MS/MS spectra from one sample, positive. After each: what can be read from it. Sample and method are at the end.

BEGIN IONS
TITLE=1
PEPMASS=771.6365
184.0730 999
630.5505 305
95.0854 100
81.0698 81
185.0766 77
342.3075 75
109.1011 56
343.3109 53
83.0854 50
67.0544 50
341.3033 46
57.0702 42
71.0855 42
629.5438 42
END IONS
Likely the lipid SM 39:2;O2 (C44H87N2O6P, [M+H]+). This scan alone may not settle the call. The spectrum may be mixed. Retention 1147 s. Energy setting: 27.5.
Peaks: m/z 341.3033 C21H41O3+ | m/z 109.1011 C8H13+ | m/z 95.0854 C7H11+ | m/z 83.0854 C6H11+ | m/z 81.0698 C6H9+ | m/z 71.0855 C5H11+ | m/z 67.0544 C5H7+ | m/z 57.0702 C4H9+

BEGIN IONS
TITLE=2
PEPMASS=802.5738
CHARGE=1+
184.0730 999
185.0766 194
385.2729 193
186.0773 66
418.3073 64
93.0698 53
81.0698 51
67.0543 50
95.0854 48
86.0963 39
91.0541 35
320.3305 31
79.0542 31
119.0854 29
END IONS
Tentative composition C47H81NO7P+. Class: Glycerophospholipids. The spectrum may be mixed. Retention 1148 s. Energy setting: 27.5.
Peaks: m/z 418.3073 C22H45NO4P+ | m/z 385.2729 C25H37O3+ | m/z 95.0854 C7H11+ | m/z 93.0698 C7H9+ | m/z 81.0698 C6H9+ | m/z 67.0543 C5H7+

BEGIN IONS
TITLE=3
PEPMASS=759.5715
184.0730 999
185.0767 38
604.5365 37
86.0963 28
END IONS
Likely the lipid PC 34:2 (C42H80NO8P, [M+H]+). What was isolated is the M+1 isotope of that ion. Retention 1148 s. Energy setting: 27.5.

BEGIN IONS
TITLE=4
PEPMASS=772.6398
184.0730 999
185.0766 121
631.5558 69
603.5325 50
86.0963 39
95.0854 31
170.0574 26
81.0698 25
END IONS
Likely the lipid SM 39:2;O2 (C44H87N2O6P, [M+H]+). What was isolated is the M+1 isotope of that ion. The spectrum may be mixed. Retention 1149 s. Energy setting: 27.5.

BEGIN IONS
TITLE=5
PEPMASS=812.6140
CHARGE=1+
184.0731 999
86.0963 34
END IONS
Ion C46H87NO8P+, likely [M+H]+ of C46H86NO8P; structure open. Retention 1150 s. Energy setting: 27.5.

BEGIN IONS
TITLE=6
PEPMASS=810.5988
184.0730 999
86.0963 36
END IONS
Ion C46H85NO8P+, likely [M+H]+ of C46H84NO8P; structure open. Retention 1150 s. Energy setting: 27.5.

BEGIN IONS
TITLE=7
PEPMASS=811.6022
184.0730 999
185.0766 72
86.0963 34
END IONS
[M+H]+ of PC 38:4, C46H84NO8P. What was isolated is the M+1 isotope of that ion. Retention 1150 s. Energy setting: 27.5.

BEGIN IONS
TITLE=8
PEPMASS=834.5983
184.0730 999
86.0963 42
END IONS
Tentative composition C46H86NNaO8P+. Class: Glycerophospholipids. Another ion of the same compound would help confirm this. Retention 1150 s. Energy setting: 27.5.
Peaks: m/z 86.0963 C5H12N+

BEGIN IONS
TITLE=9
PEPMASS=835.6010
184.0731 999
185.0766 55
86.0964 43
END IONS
[M+H]+ of PC 40:6, C48H84NO8P. What was isolated is the M+1 isotope of that ion. Retention 1151 s. Energy setting: 27.5.

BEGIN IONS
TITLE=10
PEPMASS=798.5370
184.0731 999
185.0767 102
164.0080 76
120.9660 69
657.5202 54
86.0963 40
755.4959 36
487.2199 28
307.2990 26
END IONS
Tentative composition C45H78NNaO7P+. Class: Glycerophospholipids. The spectrum may be mixed. Retention 1152 s. Energy setting: 27.5.
Peaks: m/z 657.5202 C43H70NaO3+ | m/z 164.0080 C2H8NNaO4P+

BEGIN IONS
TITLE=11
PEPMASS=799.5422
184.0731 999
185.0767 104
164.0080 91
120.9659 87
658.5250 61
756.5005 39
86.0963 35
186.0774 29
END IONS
Tentative composition C45H78NNaO7P+. Class: Glycerophospholipids. What was isolated is the M+1 isotope of that ion. Retention 1152 s. Energy setting: 27.5.

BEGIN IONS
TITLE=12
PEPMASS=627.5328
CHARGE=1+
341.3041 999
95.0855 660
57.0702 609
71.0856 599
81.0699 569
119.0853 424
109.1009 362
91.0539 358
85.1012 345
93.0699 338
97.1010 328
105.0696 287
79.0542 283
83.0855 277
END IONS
Tentative composition C41H71O4+. Retention 1153 s. Energy setting: 27.5.
Peaks: m/z 341.3041 C21H41O3+ | m/z 119.0853 C9H11+ | m/z 109.1009 C8H13+ | m/z 105.0696 C8H9+ | m/z 97.1010 C7H13+ | m/z 95.0855 C7H11+ | m/z 93.0699 C7H9+ | m/z 91.0539 C7H7+ | m/z 85.1012 C6H13+ | m/z 83.0855 C6H11+ | m/z 81.0699 C6H9+ | m/z 79.0542 C6H7+ | m/z 71.0856 C5H11+ | m/z 57.0702 C4H9+

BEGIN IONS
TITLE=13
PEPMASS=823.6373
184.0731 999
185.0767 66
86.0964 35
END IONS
Likely the lipid PC O-40:5 (C48H88NO7P, [M+H]+). What was isolated is the M+1 isotope of that ion. Retention 1154 s. Energy setting: 27.5.

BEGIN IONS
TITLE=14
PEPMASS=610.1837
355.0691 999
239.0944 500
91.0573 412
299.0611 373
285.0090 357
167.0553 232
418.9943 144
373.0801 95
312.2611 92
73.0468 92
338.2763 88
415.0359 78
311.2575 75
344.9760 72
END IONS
Likely siloxane background ion. Retention 1156 s. Energy setting: 27.5.

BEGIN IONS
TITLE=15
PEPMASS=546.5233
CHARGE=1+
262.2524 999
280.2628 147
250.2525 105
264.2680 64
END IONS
A weak lead: Cer 36:2;O2, C36H69NO3, [M+H-H2O]+. Retention 1157 s. Energy setting: 27.5.
Peaks: m/z 280.2628 C18H34NO+ | m/z 264.2680 C18H34N+ | m/z 262.2524 C18H32N+ | m/z 250.2525 C17H32N+

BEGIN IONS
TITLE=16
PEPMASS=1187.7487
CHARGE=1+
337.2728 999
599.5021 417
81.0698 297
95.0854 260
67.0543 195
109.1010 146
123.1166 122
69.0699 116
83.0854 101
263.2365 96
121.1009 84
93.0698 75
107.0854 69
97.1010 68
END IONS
[M+H]+ of C63H112O16P2; a weak lead is 1,2,2'-trilinoleoyl-,1'-monolysocardiolipin, CCCCCC=CCC=CCCCCCCCC(=O)OCC(COP(=O)(O)OCC(O)COP(=O)(O)OCC(CO)OC(=O)CCCCCCCC=CCC=CCCCCC)OC(=O)CCCCCCCC=CCC=CCCCCC or something close to it. Retention 1159 s. Energy setting: 27.5.
Peaks: m/z 337.2728 C21H37O3+ | m/z 263.2365 C18H31O+ | m/z 123.1166 C9H15+ | m/z 121.1009 C9H13+ | m/z 109.1010 C8H13+ | m/z 107.0854 C8H11+ | m/z 97.1010 C7H13+ | m/z 95.0854 C7H11+ | m/z 93.0698 C7H9+ | m/z 83.0854 C6H11+ | m/z 81.0698 C6H9+ | m/z 69.0699 C5H9+ | m/z 67.0543 C5H7+
Ranked candidates for C63H112O16P2 [M+H]+: CCCCCC=CCC=CCCCCCCCC(=O)OCC(O)COP(=O)(O)OCC(O)COP(=O)(O)OCC(COC(=O)CCCCCCCC=CCC=CCCCCC)OC(=O)CCCCCCCC=CCC=CCCCCC (30%) | 1,2,2'-trilinoleoyl-,1'-monolysocardiolipin, CCCCCC=CCC=CCCCCCCCC(=O)OCC(COP(=O)(O)OCC(O)COP(=O)(O)OCC(CO)OC(=O)CCCCCCCC=CCC=CCCCCC)OC(=O)CCCCCCCC=CCC=CCCCCC (11%) | CCCCCC=CCC=CCC=CCCCCCCC(=O)OCC(COP(=O)(O)OCC(O)COP(=O)(O)OCC(O)COC(=O)CCCCCCCC=CCC=CCCCCC)OC(=O)CCCCCCCC=CCCCCCC (3%) | something else (56%)

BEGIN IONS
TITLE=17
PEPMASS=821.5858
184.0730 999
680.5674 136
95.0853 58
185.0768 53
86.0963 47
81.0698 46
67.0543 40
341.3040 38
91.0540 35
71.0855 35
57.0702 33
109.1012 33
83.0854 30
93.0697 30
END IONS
The ion is C47H83NO8P+. Class: Glycerophospholipids. What was isolated is the M+1 isotope of that ion. Retention 1161 s. Energy setting: 27.5.

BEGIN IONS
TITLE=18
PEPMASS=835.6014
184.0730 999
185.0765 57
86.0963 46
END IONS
[M+H]+ of PC 40:6, C48H84NO8P. What was isolated is the M+1 isotope of that ion. Retention 1162 s. Energy setting: 27.5.

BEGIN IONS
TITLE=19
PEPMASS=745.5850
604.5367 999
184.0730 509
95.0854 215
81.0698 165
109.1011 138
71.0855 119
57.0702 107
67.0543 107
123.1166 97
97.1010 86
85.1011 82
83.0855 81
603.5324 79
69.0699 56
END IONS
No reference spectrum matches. Formula candidates: C41H82N2O7P+ 0.31. By mass alone: 123.1166 C9H15+, 109.1011 C8H13+, 97.1010 C7H13+, 95.0854 C7H11+, 85.1011 C6H13+, 83.0855 C6H11+, 81.0698 C6H9+, 71.0855 C5H11+, 69.0699 C5H9+, 67.0543 C5H7+, 57.0702 C4H9+. The spectrum may be mixed. Retention 1162 s. Energy setting: 27.5.

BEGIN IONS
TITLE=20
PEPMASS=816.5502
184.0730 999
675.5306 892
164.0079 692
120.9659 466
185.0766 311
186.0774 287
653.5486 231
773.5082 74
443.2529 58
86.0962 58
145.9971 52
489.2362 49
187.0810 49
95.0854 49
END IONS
Tentative composition C45H80NNaO8P+. Retention 1163 s. Energy setting: 27.5.
Peaks: m/z 773.5082 C43H75NaO8P+ | m/z 675.5306 C43H72NaO4+ | m/z 489.2362 C25H39NaO6P+ | m/z 443.2529 C21H41NaO6P+ | m/z 164.0079 C2H8NNaO4P+ | m/z 145.9971 C2H6NNaO3P+ | m/z 95.0854 C7H11+ | m/z 86.0962 C5H12N+

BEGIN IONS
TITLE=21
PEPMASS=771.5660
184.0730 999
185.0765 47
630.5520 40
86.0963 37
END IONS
Likely the lipid PC 34:4 (C42H76NO8P, [M+NH4]+). The spectrum may be mixed. Retention 1163 s. Energy setting: 27.5.

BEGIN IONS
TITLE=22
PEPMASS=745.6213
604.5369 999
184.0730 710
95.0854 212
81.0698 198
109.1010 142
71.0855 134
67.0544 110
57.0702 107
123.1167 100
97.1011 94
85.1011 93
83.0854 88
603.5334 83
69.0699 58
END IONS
Ion C42H86N2O6P+, likely [M+H]+ of C42H85N2O6P; structure open. The spectrum may be mixed. Retention 1165 s. Energy setting: 27.5.
Peaks: m/z 123.1167 C9H15+ | m/z 109.1010 C8H13+ | m/z 97.1011 C7H13+ | m/z 95.0854 C7H11+ | m/z 85.1011 C6H13+ | m/z 83.0854 C6H11+ | m/z 81.0698 C6H9+ | m/z 71.0855 C5H11+ | m/z 69.0699 C5H9+ | m/z 67.0544 C5H7+ | m/z 57.0702 C4H9+

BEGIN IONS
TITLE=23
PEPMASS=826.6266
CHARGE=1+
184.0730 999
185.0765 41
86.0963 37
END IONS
Tentative composition C47H89NO8P+. Retention 1165 s. Energy setting: 27.5.

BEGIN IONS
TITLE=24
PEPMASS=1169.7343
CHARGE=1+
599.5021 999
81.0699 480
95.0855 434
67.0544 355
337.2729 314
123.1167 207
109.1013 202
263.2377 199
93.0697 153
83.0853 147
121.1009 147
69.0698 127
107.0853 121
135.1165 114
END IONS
Tentative composition C63H111O15P2+. Another ion of the same compound would help confirm this. Retention 1165 s. Energy setting: 27.5.
Peaks: m/z 337.2729 C21H37O3+ | m/z 135.1165 C10H15+ | m/z 123.1167 C9H15+ | m/z 121.1009 C9H13+ | m/z 109.1013 C8H13+ | m/z 107.0853 C8H11+ | m/z 95.0855 C7H11+ | m/z 93.0697 C7H9+ | m/z 83.0853 C6H11+ | m/z 81.0699 C6H9+ | m/z 69.0698 C5H9+ | m/z 67.0544 C5H7+

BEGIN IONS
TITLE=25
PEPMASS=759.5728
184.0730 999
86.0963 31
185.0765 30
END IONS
Likely the lipid PC 34:2 (C42H80NO8P, [M+H]+). What was isolated is the M+1 isotope of that ion. The spectrum may be mixed. Retention 1166 s. Energy setting: 27.5.

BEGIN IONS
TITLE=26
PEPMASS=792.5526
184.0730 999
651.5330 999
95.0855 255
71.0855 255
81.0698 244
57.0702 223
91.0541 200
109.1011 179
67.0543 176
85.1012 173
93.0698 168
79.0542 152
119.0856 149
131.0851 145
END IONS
Tentative composition C45H79NO8P+. Class: Glycerophospholipids. Retention 1168 s. Energy setting: 27.5.
Peaks: m/z 651.5330 C43H71O4+ | m/z 131.0851 C10H11+ | m/z 119.0856 C9H11+ | m/z 109.1011 C8H13+ | m/z 95.0855 C7H11+ | m/z 93.0698 C7H9+ | m/z 91.0541 C7H7+ | m/z 85.1012 C6H13+ | m/z 81.0698 C6H9+ | m/z 79.0542 C6H7+ | m/z 71.0855 C5H11+ | m/z 67.0543 C5H7+ | m/z 57.0702 C4H9+

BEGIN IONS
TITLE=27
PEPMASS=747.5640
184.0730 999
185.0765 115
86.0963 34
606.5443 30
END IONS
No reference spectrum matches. Formula candidates: C40H80N2O8P+ 0.53. The first would be C40H79N2O8P as [M+H]+. The spectrum may be mixed. Retention 1168 s. Energy setting: 27.5.

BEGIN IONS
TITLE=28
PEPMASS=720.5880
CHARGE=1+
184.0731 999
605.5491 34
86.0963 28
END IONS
Likely the lipid PC O-32:0 (C40H82NO7P, [M+H]+). Retention 1169 s. Energy setting: 27.5.

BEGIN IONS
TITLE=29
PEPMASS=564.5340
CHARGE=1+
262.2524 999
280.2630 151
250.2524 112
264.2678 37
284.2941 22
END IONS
A weak lead: Cer 36:2;O2, C36H69NO3, [M+H]+. Retention 1170 s. Energy setting: 27.5.
Peaks: m/z 280.2630 C18H34NO+ | m/z 262.2524 C18H32N+ | m/z 250.2524 C17H32N+

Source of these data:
Mass spectrometer: Thermo Q Exactive Orbitrap
Sample: run type: pooled QC; method: positive mode; chromatography: Reversed phase; Imtakt Cadenza CD-C18 (150 x 2.1mm, 3um); material: Heart; sample source: Heart
Study: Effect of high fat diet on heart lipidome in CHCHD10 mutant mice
